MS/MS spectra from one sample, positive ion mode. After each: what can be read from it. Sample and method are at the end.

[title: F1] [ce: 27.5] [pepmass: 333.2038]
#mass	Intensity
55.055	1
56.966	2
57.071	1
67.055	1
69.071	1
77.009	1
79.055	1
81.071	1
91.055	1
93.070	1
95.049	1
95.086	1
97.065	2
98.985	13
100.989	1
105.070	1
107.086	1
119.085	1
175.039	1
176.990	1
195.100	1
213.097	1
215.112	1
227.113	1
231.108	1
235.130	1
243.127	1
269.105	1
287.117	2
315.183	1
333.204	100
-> Ion formula probably C18H30NaO4+. Confidence 0.51.

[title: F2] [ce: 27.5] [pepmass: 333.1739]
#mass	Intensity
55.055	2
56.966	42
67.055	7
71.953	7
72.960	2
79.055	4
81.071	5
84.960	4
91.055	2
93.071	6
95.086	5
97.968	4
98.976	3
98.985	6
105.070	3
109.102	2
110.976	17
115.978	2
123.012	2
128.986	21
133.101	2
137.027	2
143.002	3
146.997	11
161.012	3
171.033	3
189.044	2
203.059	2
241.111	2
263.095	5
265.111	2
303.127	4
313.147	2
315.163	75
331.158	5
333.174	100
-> Probably not a sample metabolite as such: calcium adduct ion, CaC18H29O3+. Confidence 0.52.

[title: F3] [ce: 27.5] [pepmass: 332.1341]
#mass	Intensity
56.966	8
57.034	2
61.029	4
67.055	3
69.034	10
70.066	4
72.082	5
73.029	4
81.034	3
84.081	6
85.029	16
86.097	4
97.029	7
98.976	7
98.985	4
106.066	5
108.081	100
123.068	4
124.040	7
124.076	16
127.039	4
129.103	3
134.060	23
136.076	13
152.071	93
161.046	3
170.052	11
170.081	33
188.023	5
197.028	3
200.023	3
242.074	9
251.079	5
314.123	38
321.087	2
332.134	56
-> Tentatively Pyridoxine + O-Hex, Cc1ncc(COC2OC(CO)C(O)C(O)C2O)c(CO)c1O or a related isomer (C14H21NO8, [M+H]+). Likely class: Pyridines and derivatives. Confidence 0.66.
Possible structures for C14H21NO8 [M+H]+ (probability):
Pyridoxine + O-Hex, Cc1ncc(COC2OC(CO)C(O)C(O)C2O)c(CO)c1O (0.24)
Cc1ncc(COCC2OC(O)C(O)C(O)C2O)c(CO)c1O (0.06)
Cc1ncc(COC2(CO)OC(CO)C(O)C2O)c(CO)c1O (0.04)
other (0.66)

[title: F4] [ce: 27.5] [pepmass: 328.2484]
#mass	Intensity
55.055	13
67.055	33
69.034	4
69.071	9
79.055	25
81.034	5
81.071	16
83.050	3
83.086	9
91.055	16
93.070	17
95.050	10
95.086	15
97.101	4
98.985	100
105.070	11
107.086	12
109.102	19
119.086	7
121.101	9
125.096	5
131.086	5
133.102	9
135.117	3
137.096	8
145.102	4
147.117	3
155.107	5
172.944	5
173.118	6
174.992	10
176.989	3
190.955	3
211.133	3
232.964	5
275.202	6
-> Likely formula C18H30O4 ([M+NH4]+, ion C18H34NO4+). Confidence 0.83.

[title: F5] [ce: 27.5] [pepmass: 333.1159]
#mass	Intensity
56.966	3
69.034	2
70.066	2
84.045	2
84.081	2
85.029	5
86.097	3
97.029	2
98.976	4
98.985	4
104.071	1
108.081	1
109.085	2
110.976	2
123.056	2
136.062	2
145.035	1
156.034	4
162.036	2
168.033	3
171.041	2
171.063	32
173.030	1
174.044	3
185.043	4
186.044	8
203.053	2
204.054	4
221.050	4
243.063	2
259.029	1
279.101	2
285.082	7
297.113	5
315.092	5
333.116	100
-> Likely formula C12H22O9 ([M+Na]+, ion C12H22NaO9+). Confidence 0.73.

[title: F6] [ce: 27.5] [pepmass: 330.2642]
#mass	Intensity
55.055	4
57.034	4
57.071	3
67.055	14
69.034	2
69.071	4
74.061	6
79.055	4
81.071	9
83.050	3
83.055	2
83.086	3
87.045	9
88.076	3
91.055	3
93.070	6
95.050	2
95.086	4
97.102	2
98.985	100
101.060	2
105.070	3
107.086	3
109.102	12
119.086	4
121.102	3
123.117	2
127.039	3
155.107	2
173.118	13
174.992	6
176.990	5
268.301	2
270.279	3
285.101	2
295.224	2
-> Likely formula C18H32O4 ([M+NH4]+, ion C18H36NO4+). Some main peaks are unassigned, so the spectrum may be mixed.

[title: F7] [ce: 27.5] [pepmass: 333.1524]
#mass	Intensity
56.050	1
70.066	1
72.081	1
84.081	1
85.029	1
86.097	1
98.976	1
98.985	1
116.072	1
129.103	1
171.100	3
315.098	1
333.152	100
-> Mass differences fit C6H10O5 to 171.100. Small ions: 129.103 C6H13N2O+, 86.097 C5H12N+, 85.029 C4H5O2+, 84.081 C5H10N+.

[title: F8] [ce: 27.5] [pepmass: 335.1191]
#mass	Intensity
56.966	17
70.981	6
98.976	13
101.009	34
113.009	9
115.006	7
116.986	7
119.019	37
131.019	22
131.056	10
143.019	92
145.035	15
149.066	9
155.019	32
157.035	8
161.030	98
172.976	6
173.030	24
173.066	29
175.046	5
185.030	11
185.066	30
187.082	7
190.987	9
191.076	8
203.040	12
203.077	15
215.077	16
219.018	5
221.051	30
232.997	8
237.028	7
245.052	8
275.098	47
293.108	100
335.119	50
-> Mass differences fit C2H2O to 293.108, C2H4O2 to 275.098, C5H8O4 to 203.077, C6H10O5 to 173.066.

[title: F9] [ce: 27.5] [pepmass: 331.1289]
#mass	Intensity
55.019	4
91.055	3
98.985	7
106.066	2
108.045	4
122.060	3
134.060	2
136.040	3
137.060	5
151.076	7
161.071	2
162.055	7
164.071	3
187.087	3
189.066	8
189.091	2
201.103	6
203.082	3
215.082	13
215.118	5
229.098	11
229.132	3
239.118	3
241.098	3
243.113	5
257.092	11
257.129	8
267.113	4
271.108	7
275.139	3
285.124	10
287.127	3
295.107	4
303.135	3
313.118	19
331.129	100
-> Ion formula probably C17H19N2O5+. Confidence 0.58.

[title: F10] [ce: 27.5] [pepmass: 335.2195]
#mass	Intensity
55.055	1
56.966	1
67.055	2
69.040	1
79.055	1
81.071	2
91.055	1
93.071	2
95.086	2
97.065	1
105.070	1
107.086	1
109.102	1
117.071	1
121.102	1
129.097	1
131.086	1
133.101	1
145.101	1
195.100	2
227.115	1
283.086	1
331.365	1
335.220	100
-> Likely formula C18H32O4 ([M+Na]+, ion C18H32NaO4+). Confidence 0.72.

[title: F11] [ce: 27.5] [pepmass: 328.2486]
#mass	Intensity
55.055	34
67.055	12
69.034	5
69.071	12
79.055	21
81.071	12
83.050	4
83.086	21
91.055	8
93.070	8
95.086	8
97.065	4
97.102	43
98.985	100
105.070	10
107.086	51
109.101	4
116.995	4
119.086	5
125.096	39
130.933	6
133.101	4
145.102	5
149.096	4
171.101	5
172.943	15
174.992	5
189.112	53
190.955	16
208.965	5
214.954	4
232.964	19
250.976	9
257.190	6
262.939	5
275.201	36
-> Composition C18H34NO4+; not identified further. Confidence 0.93.

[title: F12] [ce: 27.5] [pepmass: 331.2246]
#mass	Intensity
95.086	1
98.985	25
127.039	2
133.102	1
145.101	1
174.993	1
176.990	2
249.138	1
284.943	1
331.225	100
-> Ranked ion formulas (unconfirmed): C19H32NaO3+ 0.45. Small ions: 127.039 C6H7O3+.

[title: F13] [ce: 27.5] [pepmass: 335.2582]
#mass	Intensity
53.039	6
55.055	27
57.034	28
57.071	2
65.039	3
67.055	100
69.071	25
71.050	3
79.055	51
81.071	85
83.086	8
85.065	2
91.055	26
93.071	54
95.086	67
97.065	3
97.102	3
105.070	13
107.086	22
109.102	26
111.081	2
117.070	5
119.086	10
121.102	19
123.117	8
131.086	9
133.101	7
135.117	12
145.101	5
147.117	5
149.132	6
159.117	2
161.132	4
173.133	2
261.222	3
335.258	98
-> Tentatively the lipid MG 18:3 (C21H36O4, [M+H-H2O]+). Confidence 0.60.

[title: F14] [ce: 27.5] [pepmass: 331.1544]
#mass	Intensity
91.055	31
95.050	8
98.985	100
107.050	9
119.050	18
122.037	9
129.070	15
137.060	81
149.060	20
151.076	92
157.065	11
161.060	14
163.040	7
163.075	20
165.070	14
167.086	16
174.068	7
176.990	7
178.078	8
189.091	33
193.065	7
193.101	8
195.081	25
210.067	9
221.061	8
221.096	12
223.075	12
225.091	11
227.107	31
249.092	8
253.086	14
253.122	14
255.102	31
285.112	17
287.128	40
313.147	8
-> Likely formula C19H22O5 ([M+H]+, ion C19H23O5+). Confidence 0.86.

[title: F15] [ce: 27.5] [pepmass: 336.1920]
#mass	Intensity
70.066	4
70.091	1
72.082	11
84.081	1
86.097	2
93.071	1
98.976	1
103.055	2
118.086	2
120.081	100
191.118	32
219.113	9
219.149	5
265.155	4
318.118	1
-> Tentatively Ala-Phe-Val, CC(N)C(=O)NC(Cc1ccccc1)C(=O)NC(C(=O)O)C(C)C or a related isomer (C17H25N3O4, [M+H]+). Confidence 0.52.

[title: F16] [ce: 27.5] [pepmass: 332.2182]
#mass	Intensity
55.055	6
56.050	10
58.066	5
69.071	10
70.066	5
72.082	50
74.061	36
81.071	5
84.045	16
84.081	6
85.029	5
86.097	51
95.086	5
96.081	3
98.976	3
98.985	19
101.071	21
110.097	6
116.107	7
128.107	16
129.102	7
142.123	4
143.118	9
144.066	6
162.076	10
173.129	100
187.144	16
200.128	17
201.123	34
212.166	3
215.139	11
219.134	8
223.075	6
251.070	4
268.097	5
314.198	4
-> Likely formula C15H29N3O5 ([M+H]+, ion C15H30N3O5+). Confidence 0.95.
Possible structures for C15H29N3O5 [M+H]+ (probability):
Thr-Val-Leu, CC(C)CC(NC(=O)C(NC(=O)C(N)C(C)O)C(C)C)C(=O)O (0.20)
Thr-Val-Ile, CCC(C)C(NC(=O)C(NC(=O)C(N)C(C)O)C(C)C)C(=O)O (0.14)
other (0.66)

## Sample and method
Study organism: Juncus setchuensis
MS platform: Q Exactive
Dataset: Reference metabolome of Juncus setchuensis, several tissues, redundant spectra removed
